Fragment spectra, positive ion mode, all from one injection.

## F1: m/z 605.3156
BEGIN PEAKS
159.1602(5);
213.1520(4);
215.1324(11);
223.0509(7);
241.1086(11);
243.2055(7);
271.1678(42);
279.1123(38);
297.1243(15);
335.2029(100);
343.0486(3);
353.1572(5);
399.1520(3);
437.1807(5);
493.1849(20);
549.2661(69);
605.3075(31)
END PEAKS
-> Composition C33H51O6P2+; not identified further. A better scan would help confirm this. RT = 20.2 min

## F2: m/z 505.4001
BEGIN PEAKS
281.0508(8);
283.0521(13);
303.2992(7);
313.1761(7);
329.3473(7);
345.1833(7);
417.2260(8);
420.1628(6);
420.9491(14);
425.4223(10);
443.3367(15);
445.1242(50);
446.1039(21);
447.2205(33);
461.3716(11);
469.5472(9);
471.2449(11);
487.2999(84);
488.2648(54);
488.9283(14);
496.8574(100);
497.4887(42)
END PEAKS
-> Tentative composition C30H53N2O4+. A better scan would help confirm this. RT = 19.6 min

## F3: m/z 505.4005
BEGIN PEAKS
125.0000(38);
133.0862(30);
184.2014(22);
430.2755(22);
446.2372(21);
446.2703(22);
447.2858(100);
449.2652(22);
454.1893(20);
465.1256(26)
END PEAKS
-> Tentative composition C30H53N2O4+. A better scan would help confirm this. RT = 20.6 min

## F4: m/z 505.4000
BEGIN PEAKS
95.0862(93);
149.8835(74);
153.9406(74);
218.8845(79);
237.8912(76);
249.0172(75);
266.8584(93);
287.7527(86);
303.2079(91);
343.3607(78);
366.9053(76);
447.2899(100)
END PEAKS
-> Tentative composition C30H53N2O4+. A better scan would help confirm this. RT = 20.0 min

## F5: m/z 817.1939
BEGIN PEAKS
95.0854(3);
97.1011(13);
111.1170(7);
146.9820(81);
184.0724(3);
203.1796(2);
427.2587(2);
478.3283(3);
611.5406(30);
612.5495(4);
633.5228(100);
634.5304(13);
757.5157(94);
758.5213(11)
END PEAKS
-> By mass alone: 111.1170 C8H15+, 97.1011 C7H13+. RT = 19.9 min

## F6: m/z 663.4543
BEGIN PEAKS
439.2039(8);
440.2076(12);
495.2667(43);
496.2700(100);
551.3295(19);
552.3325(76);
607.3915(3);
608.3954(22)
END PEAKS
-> Likely Tris(2,4-di-tert-butylphenyl)phosphate, CC(C)(C)c1ccc(OP(=O)(Oc2ccc(C(C)(C)C)cc2C(C)(C)C)Oc2ccc(C(C)(C)C)cc2C(C)(C)C)c(C(C)(C)C)c1 (C42H63O4P, [M+H]+). RT = 21.1 min

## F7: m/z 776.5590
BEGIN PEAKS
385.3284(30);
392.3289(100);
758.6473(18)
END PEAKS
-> Probably PE 40:5, C45H80NO8P, as [M+H-H2O]+. A better scan would help confirm this. RT = 21.3 min.
Annotated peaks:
- 392.3289 = C21H47NO3P+

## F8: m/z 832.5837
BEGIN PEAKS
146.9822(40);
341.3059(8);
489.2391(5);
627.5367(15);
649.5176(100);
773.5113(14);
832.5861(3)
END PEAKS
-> A weak lead: PC 38:4, C46H84NO8P, [M+Na]+. RT = 20.6 min.
Annotated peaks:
- 832.5861 = precursor
- 773.5113 = C43H75NaO8P+
- 627.5367 = C41H71O4+
- 489.2391 = C25H39NaO6P+
- 341.3059 = C21H41O3+
- 146.9822 = C2H5NaO4P+

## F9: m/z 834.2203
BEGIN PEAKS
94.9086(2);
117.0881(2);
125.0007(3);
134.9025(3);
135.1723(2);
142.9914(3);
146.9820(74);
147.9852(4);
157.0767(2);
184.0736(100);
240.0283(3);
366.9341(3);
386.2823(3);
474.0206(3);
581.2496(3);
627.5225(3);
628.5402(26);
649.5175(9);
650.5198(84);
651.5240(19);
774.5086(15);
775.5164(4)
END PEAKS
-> Likely siloxane background ion. A better scan would help confirm this. RT = 19.8 min

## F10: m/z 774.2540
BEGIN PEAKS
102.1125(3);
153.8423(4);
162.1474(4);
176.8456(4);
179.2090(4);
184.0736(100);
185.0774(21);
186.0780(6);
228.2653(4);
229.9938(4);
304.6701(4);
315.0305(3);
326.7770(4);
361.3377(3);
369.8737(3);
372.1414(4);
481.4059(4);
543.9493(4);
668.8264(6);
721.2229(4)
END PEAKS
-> Likely siloxane background ion. A better scan would help confirm this. RT = 19.7 min

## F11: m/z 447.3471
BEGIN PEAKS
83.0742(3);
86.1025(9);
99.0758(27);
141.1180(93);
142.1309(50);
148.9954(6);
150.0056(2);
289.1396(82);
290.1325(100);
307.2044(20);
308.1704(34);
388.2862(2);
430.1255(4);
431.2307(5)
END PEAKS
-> Tentative composition C28H47O4+. A better scan would help confirm this. Much of the strong signal is not assigned to this ion. RT = 19.6 min

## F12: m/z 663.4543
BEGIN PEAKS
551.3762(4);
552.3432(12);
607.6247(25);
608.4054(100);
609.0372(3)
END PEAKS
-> Composition C42H64O4P+; not identified further. A better scan would help confirm this. Much of the strong signal is not assigned to this ion. RT = 21.1 min

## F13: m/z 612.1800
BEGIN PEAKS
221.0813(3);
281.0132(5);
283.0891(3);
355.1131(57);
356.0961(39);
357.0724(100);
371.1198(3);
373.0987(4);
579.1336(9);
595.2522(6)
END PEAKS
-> Likely siloxane background ion. A better scan would help confirm this. RT = 20.4 min

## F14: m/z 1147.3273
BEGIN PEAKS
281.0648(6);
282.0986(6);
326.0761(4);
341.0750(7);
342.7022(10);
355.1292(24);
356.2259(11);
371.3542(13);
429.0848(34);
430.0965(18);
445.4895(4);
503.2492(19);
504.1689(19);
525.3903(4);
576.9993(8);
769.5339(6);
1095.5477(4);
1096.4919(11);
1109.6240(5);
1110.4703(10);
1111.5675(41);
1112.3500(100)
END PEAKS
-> Tentative composition C54H60NaO26+. Much of the strong signal is not assigned to this ion. RT = 21.4 min

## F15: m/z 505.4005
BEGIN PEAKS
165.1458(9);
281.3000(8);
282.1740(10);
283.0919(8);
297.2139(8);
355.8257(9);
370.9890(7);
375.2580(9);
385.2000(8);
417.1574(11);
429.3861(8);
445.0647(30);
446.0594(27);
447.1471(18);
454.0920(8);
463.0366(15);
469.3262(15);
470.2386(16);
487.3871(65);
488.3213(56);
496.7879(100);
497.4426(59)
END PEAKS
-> Tentative composition C30H53N2O4+. A better scan would help confirm this. RT = 19.8 min

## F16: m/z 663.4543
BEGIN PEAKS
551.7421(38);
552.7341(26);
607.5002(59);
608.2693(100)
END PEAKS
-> Composition C42H64O4P+; not identified further. A better scan would help confirm this. Much of the strong signal is not assigned to this ion. RT = 20.9 min

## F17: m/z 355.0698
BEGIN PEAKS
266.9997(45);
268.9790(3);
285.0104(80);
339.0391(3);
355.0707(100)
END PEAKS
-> Likely siloxane background ion. RT = 20.3 min

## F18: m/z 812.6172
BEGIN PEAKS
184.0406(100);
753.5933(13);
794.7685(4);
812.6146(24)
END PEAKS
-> Tentative composition C46H87NO8P+. RT = 20.9 min

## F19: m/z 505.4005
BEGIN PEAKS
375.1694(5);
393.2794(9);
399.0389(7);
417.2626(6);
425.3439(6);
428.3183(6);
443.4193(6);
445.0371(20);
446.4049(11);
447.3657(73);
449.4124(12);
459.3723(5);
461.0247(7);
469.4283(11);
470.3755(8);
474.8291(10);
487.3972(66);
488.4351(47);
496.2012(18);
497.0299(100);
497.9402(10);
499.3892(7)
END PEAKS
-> Tentative composition C30H53N2O4+. A better scan would help confirm this. RT = 20.7 min

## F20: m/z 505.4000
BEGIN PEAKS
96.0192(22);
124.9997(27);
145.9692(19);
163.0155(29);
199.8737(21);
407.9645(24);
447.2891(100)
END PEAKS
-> Tentative composition C30H53N2O4+. A better scan would help confirm this. RT = 20.8 min

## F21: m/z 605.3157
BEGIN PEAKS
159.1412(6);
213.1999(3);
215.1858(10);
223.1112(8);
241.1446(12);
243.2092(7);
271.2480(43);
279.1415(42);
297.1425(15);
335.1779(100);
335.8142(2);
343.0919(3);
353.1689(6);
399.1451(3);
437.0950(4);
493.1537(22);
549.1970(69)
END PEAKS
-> Composition C33H51O6P2+; not identified further. A better scan would help confirm this. RT = 20.0 min

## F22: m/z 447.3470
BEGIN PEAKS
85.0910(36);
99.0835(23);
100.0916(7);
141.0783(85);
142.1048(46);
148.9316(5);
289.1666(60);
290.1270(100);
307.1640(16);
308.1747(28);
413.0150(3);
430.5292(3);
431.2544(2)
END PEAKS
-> Tentative composition C28H47O4+. A better scan would help confirm this. Much of the strong signal is not assigned to this ion. RT = 20.7 min

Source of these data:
Source: Homo sapiens
Mass spectrometer: LTQ Velos ETD
Study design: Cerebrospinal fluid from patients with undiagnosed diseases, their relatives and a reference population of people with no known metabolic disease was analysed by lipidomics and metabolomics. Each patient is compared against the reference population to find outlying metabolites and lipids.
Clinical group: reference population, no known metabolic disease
Method: LC-MS/MS lipidomics, positive mode
Material: cerebrospinal fluid
Data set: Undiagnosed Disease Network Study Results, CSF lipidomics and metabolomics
